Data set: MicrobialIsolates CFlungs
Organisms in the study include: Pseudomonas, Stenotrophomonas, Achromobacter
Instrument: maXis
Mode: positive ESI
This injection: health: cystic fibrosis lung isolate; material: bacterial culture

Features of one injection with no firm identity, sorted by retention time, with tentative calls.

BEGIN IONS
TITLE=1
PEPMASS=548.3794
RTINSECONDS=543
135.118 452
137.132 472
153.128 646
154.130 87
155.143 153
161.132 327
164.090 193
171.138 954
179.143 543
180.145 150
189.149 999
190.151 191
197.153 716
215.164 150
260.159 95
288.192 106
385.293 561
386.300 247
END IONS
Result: Ion C28H54NO9+, likely [M+NH4]+ of C28H50O9; structure open. (p = 0.94).
Peak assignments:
- 135.118 C10H15+
- 137.132 C10H17+
- 153.128 C10H17O+
- 155.143 C10H19O+
- 161.132 C12H17+
- 171.138 C10H19O2+
- 179.143 C12H19O+
- 189.149 C10H21O3+
- 197.153 C12H21O2+
- 215.164 C12H23O3+
- 385.293 C22H41O5+
Chance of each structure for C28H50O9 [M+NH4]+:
- 0.29 CCCCCCC=CCC(CC(=O)OC(CCCCCCC)CC(=O)O)OC1OC(C)C(O)C(O)C1O
- 0.04 CCCCCCC=CCC(CC(=O)O)OC(=O)CC(CCCCCCC)OC1OC(C)C(O)C(O)C1O (in silico)
- 0.67 something else

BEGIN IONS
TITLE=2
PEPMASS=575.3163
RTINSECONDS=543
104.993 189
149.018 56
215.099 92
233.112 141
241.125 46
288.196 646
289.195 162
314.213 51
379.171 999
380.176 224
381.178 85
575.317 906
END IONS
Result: Tentative formulas, best first: C31H47N2O6S+ (score 0.10, explains 94%).

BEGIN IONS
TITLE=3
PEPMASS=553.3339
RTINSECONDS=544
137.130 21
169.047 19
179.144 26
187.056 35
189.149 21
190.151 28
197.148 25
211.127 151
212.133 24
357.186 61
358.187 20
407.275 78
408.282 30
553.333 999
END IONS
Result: Ion C28H50NaO9+, likely [M+Na]+ of C28H50O9; structure open.
